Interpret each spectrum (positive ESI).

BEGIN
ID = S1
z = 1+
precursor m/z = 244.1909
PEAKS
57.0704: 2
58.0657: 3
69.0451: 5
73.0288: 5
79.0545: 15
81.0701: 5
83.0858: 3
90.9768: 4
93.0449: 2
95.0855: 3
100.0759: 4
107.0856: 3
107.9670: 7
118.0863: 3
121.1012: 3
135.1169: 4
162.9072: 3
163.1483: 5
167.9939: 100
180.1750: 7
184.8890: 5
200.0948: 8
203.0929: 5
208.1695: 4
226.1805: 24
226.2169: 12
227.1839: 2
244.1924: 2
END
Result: Tentative composition C13H26NO3+. Much of the strong signal is not assigned to this ion. RT = 8.1 min

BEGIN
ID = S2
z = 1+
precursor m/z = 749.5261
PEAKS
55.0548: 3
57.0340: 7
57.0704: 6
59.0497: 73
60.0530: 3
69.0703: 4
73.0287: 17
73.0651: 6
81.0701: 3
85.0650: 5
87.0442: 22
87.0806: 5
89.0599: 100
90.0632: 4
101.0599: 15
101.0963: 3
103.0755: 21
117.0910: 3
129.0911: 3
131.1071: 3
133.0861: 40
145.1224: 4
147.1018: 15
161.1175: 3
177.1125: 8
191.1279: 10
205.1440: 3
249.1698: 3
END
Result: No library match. Formula: undetermined. Fragments with one fitting formula: 147.1018 C7H15O3+, 133.0861 C6H13O3+, 103.0755 C5H11O2+, 101.0599 C5H9O2+, 89.0599 C4H9O2+, 87.0442 C4H7O2+, 73.0651 C4H9O+, 73.0287 C3H5O2+, 59.0497 C3H7O+, 57.0704 C4H9+, 57.0340 C3H5O+. Commonly read as 133.0861 (polyethylene glycol unit), 89.0599 (polyethylene glycol unit), though other structures fit. RT = 6.7 min

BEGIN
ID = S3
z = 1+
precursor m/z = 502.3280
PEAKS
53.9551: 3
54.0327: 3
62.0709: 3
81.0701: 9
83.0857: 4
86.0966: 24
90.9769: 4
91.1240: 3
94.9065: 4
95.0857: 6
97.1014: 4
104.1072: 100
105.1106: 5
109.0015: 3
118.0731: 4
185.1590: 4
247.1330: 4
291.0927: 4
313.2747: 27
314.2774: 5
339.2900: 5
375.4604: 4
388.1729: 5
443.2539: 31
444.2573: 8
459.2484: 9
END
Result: Ion C24H50NNaO6P+, likely [M+Na]+ of C24H50NO6P; structure open. Class: Glycerophospholipids. RT = 5.3 min.
Peaks:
  81.0701 C6H9+
  86.0966 C5H12N+
  95.0857 C7H11+
  104.1072 C5H14NO+
  247.1330 C15H19O3+
  313.2747 C19H37O3+ (loss of C5H13NNaO3P)
  339.2900 C21H39O3+ (loss of C3H11NNaO3P)
  443.2539 C21H41NaO6P+ (loss of C3H9N)

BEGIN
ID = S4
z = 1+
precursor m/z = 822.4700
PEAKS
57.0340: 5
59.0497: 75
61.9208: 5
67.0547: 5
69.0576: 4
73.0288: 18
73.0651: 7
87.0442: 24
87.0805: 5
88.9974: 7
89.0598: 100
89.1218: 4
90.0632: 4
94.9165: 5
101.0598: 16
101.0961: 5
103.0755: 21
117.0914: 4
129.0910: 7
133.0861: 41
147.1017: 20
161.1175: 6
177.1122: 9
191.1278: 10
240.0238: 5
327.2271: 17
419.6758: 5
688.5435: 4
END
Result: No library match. Formula: undetermined. Fragments with one fitting formula: 161.1175 C8H17O3+, 147.1017 C7H15O3+, 133.0861 C6H13O3+, 129.0910 C7H13O2+, 103.0755 C5H11O2+, 101.0961 C6H13O+, 101.0598 C5H9O2+, 89.0598 C4H9O2+, 87.0442 C4H7O2+, 73.0651 C4H9O+, 73.0288 C3H5O2+, 59.0497 C3H7O+, 57.0340 C3H5O+. Commonly read as 133.0861 (polyethylene glycol unit), 89.0598 (polyethylene glycol unit), though other structures fit. RT = 6.5 min

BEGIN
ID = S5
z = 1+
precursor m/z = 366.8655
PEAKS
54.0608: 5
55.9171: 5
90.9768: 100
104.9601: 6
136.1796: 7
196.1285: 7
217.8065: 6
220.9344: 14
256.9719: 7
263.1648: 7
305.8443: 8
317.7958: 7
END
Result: Likely inorganic or metal-containing ion. RT = 8.4 min

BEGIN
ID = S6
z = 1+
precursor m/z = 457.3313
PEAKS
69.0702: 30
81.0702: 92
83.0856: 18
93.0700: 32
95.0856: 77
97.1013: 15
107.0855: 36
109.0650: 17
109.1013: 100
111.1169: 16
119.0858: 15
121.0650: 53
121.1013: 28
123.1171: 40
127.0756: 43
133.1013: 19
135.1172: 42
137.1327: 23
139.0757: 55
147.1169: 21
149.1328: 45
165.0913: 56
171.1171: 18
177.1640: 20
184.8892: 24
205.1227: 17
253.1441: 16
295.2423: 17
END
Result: Tentative composition C29H45O4+. RT = 6.8 min.
Peaks:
  69.0702 C5H9+
  81.0702 C6H9+
  83.0856 C6H11+
  93.0700 C7H9+
  95.0856 C7H11+
  97.1013 C7H13+
  107.0855 C8H11+
  109.0650 C7H9O+
  109.1013 C8H13+
  111.1169 C8H15+
  119.0858 C9H11+
  121.0650 C8H9O+
  121.1013 C9H13+
  123.1171 C9H15+
  127.0756 C7H11O2+
  133.1013 C10H13+
  135.1172 C10H15+
  137.1327 C10H17+
  139.0757 C8H11O2+
  147.1169 C11H15+
  149.1328 C11H17+
  165.0913 C10H13O2+
  171.1171 C13H15+
  177.1640 C13H21+
  205.1227 C13H17O2+
  253.1441 C14H21O4+
  295.2423 C22H31+ (loss of C7H14O4)

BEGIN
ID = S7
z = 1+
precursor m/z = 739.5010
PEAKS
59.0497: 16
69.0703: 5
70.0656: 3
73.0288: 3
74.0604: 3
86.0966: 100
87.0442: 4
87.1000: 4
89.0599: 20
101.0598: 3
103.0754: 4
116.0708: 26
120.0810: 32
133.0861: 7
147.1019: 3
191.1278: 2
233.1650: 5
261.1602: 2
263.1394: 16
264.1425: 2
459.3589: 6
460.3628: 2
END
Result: Ion C42H67N4O7+, likely [M+H]+ of C42H66N4O7; structure open. This scan alone may not settle the call. RT = 6.2 min.
Peaks:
  59.0497 C3H7O+
  69.0703 C5H9+
  86.0966 C5H12N+
  103.0754 C5H11O2+
  116.0708 C5H10NO2+
  120.0810 C8H10N+
  233.1650 C14H21N2O+
  263.1394 C14H19N2O3+
  459.3589 C28H47N2O3+
Possible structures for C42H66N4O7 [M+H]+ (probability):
  CCCCCC=CCC=CCCCCCCCC(=O)NC(C(=O)NC(C(=O)NC(Cc1ccccc1)C(=O)N1CCCC1C(=O)O)C(C)CC)C(C)O (in silico): 15%
  other: 85%

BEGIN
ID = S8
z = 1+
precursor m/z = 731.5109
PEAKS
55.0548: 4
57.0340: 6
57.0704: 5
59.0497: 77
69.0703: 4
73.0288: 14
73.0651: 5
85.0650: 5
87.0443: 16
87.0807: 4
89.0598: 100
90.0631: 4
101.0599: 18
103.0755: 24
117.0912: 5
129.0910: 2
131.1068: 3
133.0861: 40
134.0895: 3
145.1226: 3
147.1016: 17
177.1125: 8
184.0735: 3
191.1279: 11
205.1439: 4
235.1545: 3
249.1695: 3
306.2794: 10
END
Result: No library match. Formula candidates: C43H71O9+ (93% of fragment height). If right, neutral C43H70O9, [M+H]+. Assuming C43H71O9+: main product ions: 191.1279 C9H19O4+, 147.1016 C7H15O3+, 117.0912 C6H13O2+, 103.0755 C5H11O2+, 101.0599 C5H9O2+, 87.0807 C5H11O+, 87.0443 C4H7O2+, 85.0650 C5H9O+, 73.0651 C4H9O+, 73.0288 C3H5O2+, 69.0703 C5H9+, 59.0497 C3H7O+, 57.0704 C4H9+, 57.0340 C3H5O+, 55.0548 C4H7+. RT = 6.7 min

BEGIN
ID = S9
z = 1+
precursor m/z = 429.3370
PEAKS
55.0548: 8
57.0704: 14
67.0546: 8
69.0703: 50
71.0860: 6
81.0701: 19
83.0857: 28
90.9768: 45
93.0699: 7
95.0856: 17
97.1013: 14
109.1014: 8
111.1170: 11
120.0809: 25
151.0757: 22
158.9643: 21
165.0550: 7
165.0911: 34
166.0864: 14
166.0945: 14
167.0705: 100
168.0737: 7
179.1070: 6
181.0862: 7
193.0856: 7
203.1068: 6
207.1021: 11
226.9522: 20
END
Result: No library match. Formula: undetermined. Fragments with one fitting formula: 151.0757 C9H11O2+, 120.0809 C8H10N+, 111.1170 C8H15+, 109.1014 C8H13+, 97.1013 C7H13+, 95.0856 C7H11+, 93.0699 C7H9+, 83.0857 C6H11+, 81.0701 C6H9+, 71.0860 C5H11+, 69.0703 C5H9+, 67.0546 C5H7+, 57.0704 C4H9+, 55.0548 C4H7+. Commonly read as 120.0809 (phenylalanine immonium), though other structures fit. RT = 6.8 min

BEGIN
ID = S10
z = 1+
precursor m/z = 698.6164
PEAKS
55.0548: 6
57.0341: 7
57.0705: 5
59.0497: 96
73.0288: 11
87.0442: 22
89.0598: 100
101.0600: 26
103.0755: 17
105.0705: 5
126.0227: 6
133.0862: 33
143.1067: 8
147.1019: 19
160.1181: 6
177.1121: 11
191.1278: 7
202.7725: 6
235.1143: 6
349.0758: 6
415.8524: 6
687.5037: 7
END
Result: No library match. Formula: undetermined. Fragments with one fitting formula: 147.1019 C7H15O3+, 143.1067 C8H15O2+, 133.0862 C6H13O3+, 105.0705 C8H9+, 103.0755 C5H11O2+, 101.0600 C5H9O2+, 89.0598 C4H9O2+, 87.0442 C4H7O2+, 73.0288 C3H5O2+, 59.0497 C3H7O+, 57.0341 C3H5O+, 55.0548 C4H7+. Commonly read as 133.0862 (polyethylene glycol unit), 89.0598 (polyethylene glycol unit), though other structures fit. RT = 7.1 min

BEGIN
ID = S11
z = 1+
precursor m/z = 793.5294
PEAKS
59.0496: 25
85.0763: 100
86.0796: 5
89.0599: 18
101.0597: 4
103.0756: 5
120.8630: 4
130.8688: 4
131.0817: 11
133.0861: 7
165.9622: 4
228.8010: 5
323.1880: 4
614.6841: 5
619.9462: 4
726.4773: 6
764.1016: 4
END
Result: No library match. Formula: undetermined. Fragments with one fitting formula: 133.0861 C6H13O3+, 131.0817 C5H11N2O2+, 103.0756 C5H11O2+, 89.0599 C4H9O2+, 85.0763 C4H9N2+, 59.0496 C3H7O+. Commonly read as 89.0599 (polyethylene glycol unit), though other structures fit. RT = 7.4 min

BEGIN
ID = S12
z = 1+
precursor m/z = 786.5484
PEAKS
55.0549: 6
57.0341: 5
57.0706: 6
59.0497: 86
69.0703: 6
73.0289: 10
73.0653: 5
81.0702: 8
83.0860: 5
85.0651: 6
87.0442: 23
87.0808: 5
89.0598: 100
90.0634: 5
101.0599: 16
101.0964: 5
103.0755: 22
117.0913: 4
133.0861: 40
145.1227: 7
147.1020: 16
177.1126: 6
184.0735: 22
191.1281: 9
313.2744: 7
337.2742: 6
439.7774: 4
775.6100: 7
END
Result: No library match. Formula: undetermined. Fragments with one fitting formula: 147.1020 C7H15O3+, 145.1227 C8H17O2+, 133.0861 C6H13O3+, 103.0755 C5H11O2+, 101.0599 C5H9O2+, 89.0598 C4H9O2+, 87.0808 C5H11O+, 87.0442 C4H7O2+, 85.0651 C5H9O+, 81.0702 C6H9+, 73.0653 C4H9O+, 73.0289 C3H5O2+, 69.0703 C5H9+, 59.0497 C3H7O+. Commonly read as 133.0861 (polyethylene glycol unit), 89.0598 (polyethylene glycol unit), though other structures fit. RT = 7.1 min

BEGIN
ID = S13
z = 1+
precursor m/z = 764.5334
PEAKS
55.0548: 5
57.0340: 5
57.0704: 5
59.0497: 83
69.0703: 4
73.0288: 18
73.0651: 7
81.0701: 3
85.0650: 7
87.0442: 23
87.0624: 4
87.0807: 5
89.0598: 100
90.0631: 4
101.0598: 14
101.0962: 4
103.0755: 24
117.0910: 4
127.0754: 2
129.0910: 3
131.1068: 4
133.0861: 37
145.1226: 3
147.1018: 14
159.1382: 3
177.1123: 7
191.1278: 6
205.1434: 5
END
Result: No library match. Formula: undetermined. Fragments with one fitting formula: 147.1018 C7H15O3+, 133.0861 C6H13O3+, 103.0755 C5H11O2+, 101.0598 C5H9O2+, 89.0598 C4H9O2+, 87.0807 C5H11O+, 87.0442 C4H7O2+, 85.0650 C5H9O+, 73.0651 C4H9O+, 73.0288 C3H5O2+, 59.0497 C3H7O+, 57.0340 C3H5O+. Commonly read as 133.0861 (polyethylene glycol unit), 89.0598 (polyethylene glycol unit), though other structures fit. RT = 6.7 min

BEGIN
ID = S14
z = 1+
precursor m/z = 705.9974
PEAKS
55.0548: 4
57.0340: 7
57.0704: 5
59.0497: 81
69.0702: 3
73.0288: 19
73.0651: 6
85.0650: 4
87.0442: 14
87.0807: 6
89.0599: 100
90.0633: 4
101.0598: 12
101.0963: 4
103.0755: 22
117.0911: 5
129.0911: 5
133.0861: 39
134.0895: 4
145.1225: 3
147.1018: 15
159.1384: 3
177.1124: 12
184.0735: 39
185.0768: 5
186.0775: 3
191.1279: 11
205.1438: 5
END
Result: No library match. Formula: undetermined. Fragments with one fitting formula: 147.1018 C7H15O3+, 133.0861 C6H13O3+, 103.0755 C5H11O2+, 101.0598 C5H9O2+, 89.0599 C4H9O2+, 87.0807 C5H11O+, 87.0442 C4H7O2+, 73.0651 C4H9O+, 73.0288 C3H5O2+, 59.0497 C3H7O+, 57.0704 C4H9+, 57.0340 C3H5O+. Commonly read as 133.0861 (polyethylene glycol unit), 89.0599 (polyethylene glycol unit), though other structures fit. RT = 6.8 min

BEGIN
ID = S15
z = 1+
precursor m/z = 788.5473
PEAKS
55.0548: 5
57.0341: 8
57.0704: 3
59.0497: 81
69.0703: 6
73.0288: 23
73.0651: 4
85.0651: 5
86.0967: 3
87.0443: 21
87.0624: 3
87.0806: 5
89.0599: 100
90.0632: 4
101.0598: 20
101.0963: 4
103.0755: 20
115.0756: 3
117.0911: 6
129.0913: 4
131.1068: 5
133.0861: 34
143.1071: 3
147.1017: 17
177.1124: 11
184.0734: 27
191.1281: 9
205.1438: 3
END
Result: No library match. Formula: undetermined. Fragments with one fitting formula: 147.1017 C7H15O3+, 133.0861 C6H13O3+, 131.1068 C7H15O2+, 117.0911 C6H13O2+, 103.0755 C5H11O2+, 101.0598 C5H9O2+, 89.0599 C4H9O2+, 87.0443 C4H7O2+, 73.0288 C3H5O2+, 69.0703 C5H9+, 59.0497 C3H7O+, 57.0341 C3H5O+. Commonly read as 133.0861 (polyethylene glycol unit), 89.0599 (polyethylene glycol unit), though other structures fit. RT = 6.8 min

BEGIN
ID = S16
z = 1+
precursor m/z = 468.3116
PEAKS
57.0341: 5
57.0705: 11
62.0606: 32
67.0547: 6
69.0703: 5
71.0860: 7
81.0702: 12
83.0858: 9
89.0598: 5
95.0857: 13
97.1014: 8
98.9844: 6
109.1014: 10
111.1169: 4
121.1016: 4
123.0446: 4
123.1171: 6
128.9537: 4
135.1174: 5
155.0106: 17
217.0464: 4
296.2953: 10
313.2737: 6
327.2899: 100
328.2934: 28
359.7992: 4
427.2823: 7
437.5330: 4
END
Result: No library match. Formula candidates: C29H42NO4+ (79% of fragment height). If right, neutral C29H41NO4, [M+H]+. Assuming C29H42NO4+: fragment formulas: 313.2737 C19H37O3+, 135.1174 C10H15+, 123.1171 C9H15+, 123.0446 C7H7O2+, 111.1169 C8H15+, 109.1014 C8H13+, 97.1014 C7H13+, 95.0857 C7H11+, 83.0858 C6H11+, 81.0702 C6H9+, 71.0860 C5H11+, 69.0703 C5H9+, 67.0547 C5H7+, 62.0606 C2H8NO+, 57.0705 C4H9+, 57.0341 C3H5O+. RT = 5.2 min

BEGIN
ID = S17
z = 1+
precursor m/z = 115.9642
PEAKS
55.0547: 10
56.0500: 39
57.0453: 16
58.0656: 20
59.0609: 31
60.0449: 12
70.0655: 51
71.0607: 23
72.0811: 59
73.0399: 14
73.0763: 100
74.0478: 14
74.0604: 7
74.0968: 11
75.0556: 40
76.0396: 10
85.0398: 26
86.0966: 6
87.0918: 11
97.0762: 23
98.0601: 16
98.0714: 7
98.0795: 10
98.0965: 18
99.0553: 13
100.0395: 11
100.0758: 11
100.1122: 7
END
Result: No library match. Formula: undetermined. RT = 7.7 min

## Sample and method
Species: Mus musculus
Acquired on: Q Exactive
Material: feces
Method: C18 positive mode DDA Q Exactive
Study: Maternal Infant Mouse Antibiotics
